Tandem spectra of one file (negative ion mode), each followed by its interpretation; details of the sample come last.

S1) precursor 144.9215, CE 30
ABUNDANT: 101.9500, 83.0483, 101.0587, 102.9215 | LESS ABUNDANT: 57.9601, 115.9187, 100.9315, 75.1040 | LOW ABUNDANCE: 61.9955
Likely inorganic or metal-containing ion. Confidence 0.80. The spectrum may be mixed. It comes off at 13.5 min.

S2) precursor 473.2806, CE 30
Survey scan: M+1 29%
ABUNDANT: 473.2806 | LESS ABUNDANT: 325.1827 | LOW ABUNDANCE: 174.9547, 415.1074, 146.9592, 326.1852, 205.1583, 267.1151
The ion is C28H42O4P-. This scan alone may not settle the call. It comes off at 13.5 min.

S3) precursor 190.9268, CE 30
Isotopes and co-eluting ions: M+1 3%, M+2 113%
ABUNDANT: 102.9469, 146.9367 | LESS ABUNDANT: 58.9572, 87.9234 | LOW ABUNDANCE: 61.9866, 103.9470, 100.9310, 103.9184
Likely inorganic or metal-containing ion. Confidence 0.80. It comes off at 13.5 min.

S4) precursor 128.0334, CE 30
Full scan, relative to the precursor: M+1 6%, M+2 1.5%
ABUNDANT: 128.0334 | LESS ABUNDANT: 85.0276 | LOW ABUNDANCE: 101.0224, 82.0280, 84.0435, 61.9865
Neutral losses: HCN to 101.0224, HNCO to 85.0276, CH2O2 to 82.0280. It comes off at 13.5 min.

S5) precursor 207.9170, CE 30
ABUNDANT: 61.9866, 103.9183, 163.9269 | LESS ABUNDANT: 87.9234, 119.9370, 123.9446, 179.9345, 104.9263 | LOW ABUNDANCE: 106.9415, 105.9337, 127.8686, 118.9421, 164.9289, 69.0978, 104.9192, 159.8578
Likely inorganic or metal-containing ion. Confidence 0.80. It comes off at 13.5 min.

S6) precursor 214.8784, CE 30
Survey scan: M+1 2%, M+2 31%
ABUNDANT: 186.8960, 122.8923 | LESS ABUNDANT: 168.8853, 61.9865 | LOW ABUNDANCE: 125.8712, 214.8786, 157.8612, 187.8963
Likely inorganic or metal-containing ion. Confidence 0.80. It comes off at 13.5 min.

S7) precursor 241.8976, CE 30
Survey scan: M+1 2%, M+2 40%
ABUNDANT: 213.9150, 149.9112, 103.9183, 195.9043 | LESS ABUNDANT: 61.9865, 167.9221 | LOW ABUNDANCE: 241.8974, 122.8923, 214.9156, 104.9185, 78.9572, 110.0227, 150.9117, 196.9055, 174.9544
Likely inorganic or metal-containing ion. Confidence 0.80. It comes off at 13.5 min.

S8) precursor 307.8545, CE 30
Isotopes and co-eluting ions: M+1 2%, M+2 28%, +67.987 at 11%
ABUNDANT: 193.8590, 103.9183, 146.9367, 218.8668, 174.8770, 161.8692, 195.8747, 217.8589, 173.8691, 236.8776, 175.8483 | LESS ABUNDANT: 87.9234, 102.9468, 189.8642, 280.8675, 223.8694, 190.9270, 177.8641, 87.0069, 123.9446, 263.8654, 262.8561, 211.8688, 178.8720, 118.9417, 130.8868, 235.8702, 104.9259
Likely inorganic or metal-containing ion. Confidence 0.80. It comes off at 13.5 min.

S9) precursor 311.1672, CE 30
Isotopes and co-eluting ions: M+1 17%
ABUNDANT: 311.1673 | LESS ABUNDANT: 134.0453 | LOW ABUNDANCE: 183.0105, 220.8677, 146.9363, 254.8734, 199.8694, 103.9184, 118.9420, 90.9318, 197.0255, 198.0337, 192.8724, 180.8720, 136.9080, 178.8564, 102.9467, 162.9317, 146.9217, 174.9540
The ion is C17H27O3S-. It comes off at 13.6 min.

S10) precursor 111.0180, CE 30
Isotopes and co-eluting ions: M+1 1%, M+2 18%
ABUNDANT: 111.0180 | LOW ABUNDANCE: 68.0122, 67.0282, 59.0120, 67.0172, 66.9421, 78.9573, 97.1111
Neutral losses: HNCO to 68.0122, CO2 to 67.0282. It comes off at 13.6 min.

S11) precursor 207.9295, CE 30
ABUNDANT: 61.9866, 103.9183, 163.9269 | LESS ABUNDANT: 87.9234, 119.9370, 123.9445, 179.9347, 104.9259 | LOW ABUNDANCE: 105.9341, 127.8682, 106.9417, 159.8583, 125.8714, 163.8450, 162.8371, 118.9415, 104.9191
Likely inorganic or metal-containing ion. Confidence 0.80. The spectrum may be mixed. It comes off at 13.6 min.

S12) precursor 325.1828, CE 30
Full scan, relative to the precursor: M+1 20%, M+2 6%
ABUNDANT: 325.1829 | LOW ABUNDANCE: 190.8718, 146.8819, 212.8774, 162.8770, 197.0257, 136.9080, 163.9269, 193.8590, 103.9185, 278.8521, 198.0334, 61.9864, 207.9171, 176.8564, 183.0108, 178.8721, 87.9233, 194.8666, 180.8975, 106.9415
The ion is C18H29O3S-. It comes off at 13.6 min.

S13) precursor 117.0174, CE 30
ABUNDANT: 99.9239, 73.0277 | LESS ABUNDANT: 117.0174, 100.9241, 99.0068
Likely inorganic or metal-containing ion. Confidence 0.80. The spectrum may be mixed. It comes off at 13.6 min.

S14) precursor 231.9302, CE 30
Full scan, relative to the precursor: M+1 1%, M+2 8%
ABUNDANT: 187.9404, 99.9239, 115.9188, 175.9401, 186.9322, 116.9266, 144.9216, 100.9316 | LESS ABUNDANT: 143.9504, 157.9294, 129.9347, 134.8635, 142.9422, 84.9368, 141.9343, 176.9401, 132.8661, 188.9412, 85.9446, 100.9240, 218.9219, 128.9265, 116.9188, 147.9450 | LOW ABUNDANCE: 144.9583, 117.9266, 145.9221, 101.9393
Likely inorganic or metal-containing ion. Confidence 0.80. It comes off at 13.6 min.

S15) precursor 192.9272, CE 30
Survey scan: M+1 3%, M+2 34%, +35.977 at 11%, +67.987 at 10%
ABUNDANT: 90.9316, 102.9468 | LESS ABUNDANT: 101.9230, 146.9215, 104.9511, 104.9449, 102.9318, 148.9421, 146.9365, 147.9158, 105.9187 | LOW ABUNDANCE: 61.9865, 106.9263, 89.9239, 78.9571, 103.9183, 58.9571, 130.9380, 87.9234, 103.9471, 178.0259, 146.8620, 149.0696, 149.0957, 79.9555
Likely inorganic or metal-containing ion. Confidence 0.80. It comes off at 13.6 min.

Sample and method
Species: Homo sapiens
Study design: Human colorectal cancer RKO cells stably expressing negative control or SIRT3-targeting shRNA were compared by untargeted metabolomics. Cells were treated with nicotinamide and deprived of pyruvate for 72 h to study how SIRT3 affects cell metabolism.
Strain: RKO
Method: negative mode, HSS T3 reversed phase
Material: colorectal cancer cells
Time: 72 h pyruvate deprivation
Genotype: SIRT3 knockdown (shSIRT3)
Treatment: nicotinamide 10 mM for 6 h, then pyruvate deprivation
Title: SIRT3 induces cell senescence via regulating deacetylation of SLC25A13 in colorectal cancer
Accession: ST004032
